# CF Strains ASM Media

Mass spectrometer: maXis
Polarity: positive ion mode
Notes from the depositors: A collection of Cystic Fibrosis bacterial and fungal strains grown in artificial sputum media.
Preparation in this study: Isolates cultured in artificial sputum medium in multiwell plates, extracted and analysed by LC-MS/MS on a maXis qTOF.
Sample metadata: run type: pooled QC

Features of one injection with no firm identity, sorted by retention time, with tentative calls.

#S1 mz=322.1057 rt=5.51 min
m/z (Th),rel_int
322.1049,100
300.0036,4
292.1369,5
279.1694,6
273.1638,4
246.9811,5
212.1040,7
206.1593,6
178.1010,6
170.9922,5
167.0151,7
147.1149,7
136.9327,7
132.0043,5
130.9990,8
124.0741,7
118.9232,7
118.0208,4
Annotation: Composition C17H17NNaO4+; not identified further. This ion alone may not settle the call.

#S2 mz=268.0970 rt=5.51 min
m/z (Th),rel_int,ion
268.0944,21,C16H14NO3+ precursor
241.1092,9,
240.0978,8,
213.1110,9,
212.1085,8,C14H14NO+
185.1178,24,
184.1115,100,C13H14N+
183.1036,15,
180.0776,8,
179.9975,8,
177.0970,8,
169.0870,7,
165.0710,11,C13H9+
156.1016,9,
150.0200,11,
141.0215,8,
132.0020,8,
128.0737,9,
Annotation: Best ion formula, uncertain: C16H14NO3+.
Candidates for C16H15NO4 [M+H-H2O]+, with the chance of each: Coumarin 343, O=C(O)c1cc2cc3c4c(c2oc1=O)CCCN4CCC3: 30% | something else: 70%

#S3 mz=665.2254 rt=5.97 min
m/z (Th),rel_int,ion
623.0570,10,
531.0099,12,
508.9678,10,
503.9708,13,
489.6819,13,
487.0418,11,
451.0701,12,C24H16KN2O5+
446.0478,13,
354.0982,28,
353.0987,11,
352.0966,100,
343.1214,13,
337.1603,12,
337.1251,13,
336.1241,33,C20H18NO4+
233.1747,13,C12H25O4+
209.0376,11,
203.0202,12,
Annotation: Best ion formula, uncertain: C36H38KN2O8+. This ion alone may not settle the call.

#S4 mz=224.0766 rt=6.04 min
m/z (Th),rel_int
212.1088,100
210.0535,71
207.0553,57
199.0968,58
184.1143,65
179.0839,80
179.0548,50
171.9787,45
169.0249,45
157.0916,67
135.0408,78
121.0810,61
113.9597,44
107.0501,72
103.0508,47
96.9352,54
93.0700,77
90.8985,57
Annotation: Neutral losses: CH3NO to 179.0548. Fragments with one fitting formula: 107.0501 C7H7O+. No confident formula. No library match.

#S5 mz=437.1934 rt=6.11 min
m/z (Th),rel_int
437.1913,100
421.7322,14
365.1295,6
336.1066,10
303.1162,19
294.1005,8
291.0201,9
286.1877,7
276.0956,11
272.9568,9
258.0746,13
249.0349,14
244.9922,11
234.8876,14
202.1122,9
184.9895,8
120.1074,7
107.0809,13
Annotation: Best ion formula, uncertain: C24H30NaO6+. This scan alone may not settle the call.

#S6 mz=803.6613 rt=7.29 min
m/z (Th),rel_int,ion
749.4085,10,
704.7697,10,
662.6039,19,
661.6223,11,
659.6263,12,
657.1933,9,
575.6041,10,
549.4816,11,
400.7278,9,
386.1437,9,
335.1086,10,
299.1501,9,
282.2732,10,
246.9905,11,
185.0774,12,
184.0724,100,C5H15NO4P+
130.9966,10,
124.9990,15,
Annotation: Best ion formula, uncertain: C45H92N2O7P+.

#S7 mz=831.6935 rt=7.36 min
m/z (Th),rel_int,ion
831.6987,13,C47H96N2O7P+ precursor
829.5838,10,
792.9818,7,
649.6487,7,
645.5860,8,
629.4100,7,
577.5425,7,
553.4359,7,C28H62N2O6P+
551.5202,9,
411.0846,6,
356.2354,7,
325.3702,8,
270.0124,7,
265.2677,8,
252.2670,8,C17H34N+
185.0815,9,C9H13O4+
184.0730,100,C5H15NO4P+
167.1796,8,C12H23+
Annotation: Best ion formula, uncertain: C47H96N2O7P+.

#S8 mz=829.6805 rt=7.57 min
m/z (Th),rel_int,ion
739.0456,8,
689.6382,13,
687.6221,9,
666.4700,8,
656.5974,10,
607.5158,10,C33H72N2O5P+
565.5664,8,C36H73N2O2+
382.3913,8,
368.9530,9,
368.8766,8,
318.9550,8,
185.0808,8,C9H13O4+
185.0408,11,
184.0725,100,C5H15NO4P+
164.0127,8,
125.0013,12,
123.1149,8,
119.0943,9,
Annotation: Likely formula C47H93N2O7P ([M+H]+, ion C47H94N2O7P+).

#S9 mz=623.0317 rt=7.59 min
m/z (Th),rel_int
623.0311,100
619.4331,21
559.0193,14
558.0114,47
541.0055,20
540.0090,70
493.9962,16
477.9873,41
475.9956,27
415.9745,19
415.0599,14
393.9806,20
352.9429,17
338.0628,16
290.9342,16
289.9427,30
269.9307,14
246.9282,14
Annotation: No confident formula. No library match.

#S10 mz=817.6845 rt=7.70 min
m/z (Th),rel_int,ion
756.7401,9,
745.0289,9,
656.6074,10,C40H83NO3P+
633.5807,9,
581.1688,11,
517.1852,11,
443.2267,9,
371.3279,10,
230.0920,11,
221.0936,11,
206.9363,11,
204.0923,12,
186.0779,11,
185.0975,11,C13H13O+
185.0720,13,
184.0738,100,C5H15NO4P+
146.9774,9,
86.0948,10,
Annotation: Best ion formula, uncertain: C46H94N2O7P+. This scan alone may not settle the call.

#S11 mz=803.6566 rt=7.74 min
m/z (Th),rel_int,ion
696.8551,6,
662.6109,8,C42H80NO4+
661.6043,23,
660.5967,12,
639.6092,8,C44H79O2+
605.5721,8,
525.1676,8,
413.3444,8,C28H45O2+
390.0990,9,
339.2845,7,
256.9803,6,
229.1401,6,
186.0724,9,
185.0760,14,
184.0722,100,C5H15NO4P+
146.9798,6,
135.1146,8,
85.0430,7,
Annotation: Best ion formula, uncertain: C45H92N2O7P+.

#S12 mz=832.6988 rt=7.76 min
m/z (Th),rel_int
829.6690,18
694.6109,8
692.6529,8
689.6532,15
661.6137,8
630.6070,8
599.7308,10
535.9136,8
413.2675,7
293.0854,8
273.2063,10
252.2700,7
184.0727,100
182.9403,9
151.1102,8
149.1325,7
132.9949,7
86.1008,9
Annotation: Best ion formula, uncertain: C47H96N2O7P+. What was isolated is the M+1 isotope of that ion.

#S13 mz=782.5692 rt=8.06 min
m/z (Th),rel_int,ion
782.5789,14,C44H81NO8P+ precursor
780.5073,14,
726.5476,17,C41H77NO7P+
688.6418,12,
667.4820,19,C42H68O4P+
640.4901,11,C33H71NO8P+
601.5244,11,
598.5438,12,
575.5212,12,
542.4875,18,
497.7257,13,
489.3352,12,C26H50O6P+
206.0653,13,
184.1093,14,C6H19NO3P+
184.0721,100,C5H15NO4P+
175.1344,13,C9H19O3+
157.1017,14,C12H13+
86.0968,14,C5H12N+
Annotation: Likely formula C44H80NO8P ([M+H]+, ion C44H81NO8P+). Class: Glycerophospholipids.

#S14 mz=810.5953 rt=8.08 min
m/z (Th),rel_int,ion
808.5760,14,
726.5402,9,C41H77NO7P+
711.6469,8,
673.6069,8,
626.5853,8,C42H76NO2+
605.5674,9,
569.3642,8,C31H54O7P+
551.5023,13,C35H67O4+
467.3505,9,C24H52O6P+
339.2902,10,C21H39O3+
309.8579,8,
301.1408,8,C11H26O7P+
187.0989,8,
184.0740,100,C5H15NO4P+
157.1214,10,C9H17O2+
142.0857,8,C7H12NO2+
129.0722,8,
104.1109,9,
Annotation: Tentatively the lipid PC 38:4 (C46H84NO8P, [M+H]+).

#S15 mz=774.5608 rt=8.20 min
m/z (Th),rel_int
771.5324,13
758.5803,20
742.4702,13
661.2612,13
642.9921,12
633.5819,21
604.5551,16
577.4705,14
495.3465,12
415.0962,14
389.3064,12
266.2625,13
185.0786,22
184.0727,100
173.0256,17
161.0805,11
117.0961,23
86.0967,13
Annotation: Best ion formula, uncertain: C42H81NO9P+. This scan alone may not settle the call.

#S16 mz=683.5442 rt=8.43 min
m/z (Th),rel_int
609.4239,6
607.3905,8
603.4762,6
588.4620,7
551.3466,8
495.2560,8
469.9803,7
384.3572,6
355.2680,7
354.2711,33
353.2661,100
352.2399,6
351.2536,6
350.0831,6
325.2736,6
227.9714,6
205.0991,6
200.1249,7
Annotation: Composition C38H76NaO8+; not identified further. This scan alone may not settle the call.

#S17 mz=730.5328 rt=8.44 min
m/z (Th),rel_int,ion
667.4917,8,
633.5897,8,
631.0223,8,
592.0938,8,
589.5180,14,C38H69O4+
543.4739,9,C36H63O3+
403.1634,8,
291.2917,9,
213.1070,9,
184.0728,100,C5H15NO4P+
183.2068,7,
164.0090,9,
151.1568,8,
144.9435,8,
125.0037,7,
111.1194,10,
111.0858,10,
102.9299,8,
Annotation: Composition C40H77NO8P+; not identified further. Class: Glycerophospholipids. This scan alone may not settle the call.

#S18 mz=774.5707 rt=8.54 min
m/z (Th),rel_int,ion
774.5609,19,C42H81NO9P+ precursor
633.5778,8,
631.6156,9,
573.6027,8,
339.2953,11,
264.2651,8,
263.2414,8,
258.9309,12,
242.2864,10,C16H36N+
216.0710,9,
207.1364,9,C13H19O2+
195.0079,14,
184.0733,100,C5H15NO4P+
163.1482,11,C12H19+
157.0516,8,
140.9529,10,
127.1439,12,
86.0985,9,
Annotation: Best ion formula, uncertain: C42H81NO9P+. The call may need more than this one scan.

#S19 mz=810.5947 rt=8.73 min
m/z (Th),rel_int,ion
752.5781,10,
751.5544,9,
750.5744,8,C44H81NO6P+
540.3767,9,
325.2692,8,
248.1725,10,
221.0667,9,
195.0002,9,
184.0740,100,C5H15NO4P+
183.9201,10,
177.9787,8,
176.1404,9,
173.9522,8,
173.0201,8,C3H10O6P+
161.9594,8,C3HNO5P+
146.9816,9,
90.9742,9,
86.0974,15,C5H12N+
Annotation: Tentatively the lipid PC 38:4 (C46H84NO8P, [M+H]+).

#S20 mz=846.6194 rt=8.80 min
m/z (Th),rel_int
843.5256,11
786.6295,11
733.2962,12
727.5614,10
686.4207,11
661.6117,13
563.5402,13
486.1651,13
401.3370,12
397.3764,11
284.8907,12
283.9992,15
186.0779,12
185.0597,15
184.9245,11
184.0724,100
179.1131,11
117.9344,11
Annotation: Best ion formula, uncertain: C46H89NO10P+. This scan alone may not settle the call.

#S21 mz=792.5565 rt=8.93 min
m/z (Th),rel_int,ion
788.6100,9,
675.6109,11,
607.5477,10,
606.5568,21,
605.5424,15,
604.5546,9,
603.5342,10,C39H71O4+
435.7965,10,
421.2996,9,
409.9366,9,
340.3582,10,C22H46NO+
262.1718,9,
185.0794,18,C9H13O4+
184.1091,9,C6H19NO3P+
184.0728,100,C5H15NO4P+
146.9847,9,C4H4O4P+
124.9169,12,
123.1171,11,C9H15+
Annotation: Best ion formula, uncertain: C45H79NO8P+.

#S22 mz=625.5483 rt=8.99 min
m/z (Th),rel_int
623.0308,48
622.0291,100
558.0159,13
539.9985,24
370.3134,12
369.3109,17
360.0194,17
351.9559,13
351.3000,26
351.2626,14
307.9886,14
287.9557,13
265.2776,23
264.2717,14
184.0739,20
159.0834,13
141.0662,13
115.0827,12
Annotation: Composition C37H73N2O5+; not identified further. This scan alone may not settle the call. Some main peaks are unassigned, so the spectrum may be mixed.

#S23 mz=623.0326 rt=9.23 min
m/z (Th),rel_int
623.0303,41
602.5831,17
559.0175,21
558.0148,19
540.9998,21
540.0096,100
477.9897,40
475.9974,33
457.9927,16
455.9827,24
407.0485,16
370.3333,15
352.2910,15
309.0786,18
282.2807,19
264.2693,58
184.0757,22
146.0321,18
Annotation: Neutral losses: CH2O2 + H2O to 559.0175. No confident formula. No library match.

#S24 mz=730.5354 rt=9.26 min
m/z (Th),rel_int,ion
728.5833,7,
687.4448,9,
686.4436,10,
685.4296,8,
633.5760,11,
592.5266,13,
591.5304,8,
590.5184,9,
589.6098,9,
589.5201,28,C38H69O4+
587.4879,9,
560.5056,8,C36H66NO3+
478.3514,8,C28H48NO5+
308.2939,8,C20H38NO+
205.1075,9,C9H17O5+
185.0747,7,
184.0730,100,C5H15NO4P+
164.9892,7,
Annotation: Best ion formula, uncertain: C40H77NO8P+. Class: Glycerophospholipids.

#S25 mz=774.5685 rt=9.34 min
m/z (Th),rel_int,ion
632.5720,11,
631.5647,10,C41H75O4+
628.5277,8,C40H70NO4+
551.3802,9,
450.0074,9,
413.2316,9,
372.3056,9,
339.2774,9,
322.2796,11,
288.2563,9,
264.2698,14,
242.0918,9,
205.1388,10,
203.1111,9,
185.0782,9,
184.0732,100,C5H15NO4P+
161.0831,9,
87.0456,9,
Annotation: Tentatively the lipid PC 34:2;O (C42H80NO9P, [M+H]+).
